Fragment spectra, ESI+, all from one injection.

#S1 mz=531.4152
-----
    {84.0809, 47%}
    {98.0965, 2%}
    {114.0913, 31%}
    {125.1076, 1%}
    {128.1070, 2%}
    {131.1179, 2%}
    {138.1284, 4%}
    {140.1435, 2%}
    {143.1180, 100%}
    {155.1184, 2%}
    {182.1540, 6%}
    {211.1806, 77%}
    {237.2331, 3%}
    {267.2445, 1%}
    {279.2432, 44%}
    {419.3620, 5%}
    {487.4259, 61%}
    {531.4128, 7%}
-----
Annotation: Precursor loses CO2 to 487.4259. Fragment formulas: 211.1806 C12H23N2O+, 143.1180 C7H15N2O+. Likely formula C32H54N2O4 ([M+H]+, ion C32H55N2O4+). Confidence 0.80. tR 8.1 min.

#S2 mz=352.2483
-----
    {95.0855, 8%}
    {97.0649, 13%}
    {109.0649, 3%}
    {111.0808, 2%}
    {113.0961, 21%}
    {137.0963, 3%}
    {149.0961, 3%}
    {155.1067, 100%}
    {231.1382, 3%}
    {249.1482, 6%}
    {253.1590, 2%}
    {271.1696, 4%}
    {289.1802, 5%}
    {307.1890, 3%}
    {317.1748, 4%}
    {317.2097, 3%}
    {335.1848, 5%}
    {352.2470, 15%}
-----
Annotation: Peaks explained: 155.1067 C9H15O2+, 113.0961 C7H13O+. Tentative composition C20H34NO4+. Confidence 0.69. tR 8.2 min.

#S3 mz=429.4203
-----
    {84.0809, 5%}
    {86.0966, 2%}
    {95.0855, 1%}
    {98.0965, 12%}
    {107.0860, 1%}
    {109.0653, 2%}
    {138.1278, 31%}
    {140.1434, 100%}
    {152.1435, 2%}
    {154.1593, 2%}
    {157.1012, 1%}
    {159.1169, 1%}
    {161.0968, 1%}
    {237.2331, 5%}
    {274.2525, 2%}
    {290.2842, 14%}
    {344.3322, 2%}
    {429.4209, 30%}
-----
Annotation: Peaks explained: 290.2842 C20H36N+, 237.2331 C15H29N2+, 140.1434 C9H18N+, 138.1278 C9H16N+, 98.0965 C6H12N+, 84.0809 C5H10N+. Tentatively CC(C)=CCNCCCCN(CC=C(C)C)CC1C(C)=CCC2C(C)(C)CCCC12C or a related isomer (C29H52N2, [M+H]+). Confidence 0.51. tR 8.4 min.
Structure candidates for C29H52N2 [M+H]+, most likely first: CC(C)=CCNCCCCN(CC=C(C)C)CC1C(C)=CCC2C(C)(C)CCCC12C 0.43; none of these 0.57

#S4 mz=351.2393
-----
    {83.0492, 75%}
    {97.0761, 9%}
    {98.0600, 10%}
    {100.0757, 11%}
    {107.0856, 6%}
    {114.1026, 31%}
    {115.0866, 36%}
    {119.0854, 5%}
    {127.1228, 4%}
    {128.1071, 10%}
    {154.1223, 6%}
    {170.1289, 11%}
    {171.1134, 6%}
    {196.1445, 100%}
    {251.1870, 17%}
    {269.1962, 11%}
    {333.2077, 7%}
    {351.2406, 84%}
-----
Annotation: Small ions: 170.1289 C8H16N3O+, 115.0866 C5H11N2O+, 114.1026 C5H12N3+, 100.0757 C5H10NO+, 83.0492 C5H7O+. Ranked ion formulas (unconfirmed): C18H31N4O3+ (86% of fragment height). tR 9.1 min.

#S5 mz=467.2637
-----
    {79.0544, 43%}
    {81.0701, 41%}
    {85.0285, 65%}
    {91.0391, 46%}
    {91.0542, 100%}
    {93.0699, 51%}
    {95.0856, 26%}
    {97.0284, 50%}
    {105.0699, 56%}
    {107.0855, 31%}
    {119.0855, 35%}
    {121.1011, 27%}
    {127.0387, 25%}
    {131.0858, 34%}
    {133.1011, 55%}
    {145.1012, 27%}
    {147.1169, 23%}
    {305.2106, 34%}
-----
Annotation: Precursor loses C6H10O5 to 305.2106. Probably MGMG 16:4, C25H40O9, as [M+H-H2O]+. Confidence 0.77. tR 9.2 min.

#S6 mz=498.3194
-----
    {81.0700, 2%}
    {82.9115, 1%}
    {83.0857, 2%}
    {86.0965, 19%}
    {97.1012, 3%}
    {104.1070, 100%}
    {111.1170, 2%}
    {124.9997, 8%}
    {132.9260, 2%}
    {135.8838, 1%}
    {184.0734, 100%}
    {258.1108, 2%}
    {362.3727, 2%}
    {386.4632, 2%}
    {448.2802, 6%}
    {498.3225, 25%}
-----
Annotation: Tentatively the lipid LPC 15:0;O (C23H48NO8P, [M+H]+). Confidence 0.88. tR 9.5 min.

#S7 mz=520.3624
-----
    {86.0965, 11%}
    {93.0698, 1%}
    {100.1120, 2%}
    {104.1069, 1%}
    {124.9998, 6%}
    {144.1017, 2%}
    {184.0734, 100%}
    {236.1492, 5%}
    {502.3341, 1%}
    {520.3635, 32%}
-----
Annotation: Small ions: 86.0965 C5H12N+. Ranked ion formulas (unconfirmed): C30H50NO6+ (85% of fragment height). tR 10.0 min.

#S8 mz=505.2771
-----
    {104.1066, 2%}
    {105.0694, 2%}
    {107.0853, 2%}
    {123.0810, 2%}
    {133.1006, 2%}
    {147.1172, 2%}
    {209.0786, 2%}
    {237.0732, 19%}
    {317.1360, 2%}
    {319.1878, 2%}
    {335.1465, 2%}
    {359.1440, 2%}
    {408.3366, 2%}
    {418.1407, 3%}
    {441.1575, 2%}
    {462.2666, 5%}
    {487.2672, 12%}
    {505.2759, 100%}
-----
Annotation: Precursor loses H2O to 487.2672. Main product ions: 487.2672 C26H40NaO7+, 237.0732 C10H14NaO5+. Tentative composition C26H42NaO8+. Confidence 0.86. tR 10.7 min.

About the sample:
Source given for the study: environmental samples
MS platform: Q Exactive
Preparation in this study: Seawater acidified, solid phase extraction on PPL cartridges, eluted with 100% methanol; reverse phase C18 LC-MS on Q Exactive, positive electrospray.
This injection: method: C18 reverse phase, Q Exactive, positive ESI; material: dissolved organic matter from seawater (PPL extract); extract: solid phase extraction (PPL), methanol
Title: Lab ETNP 2017 and 2018
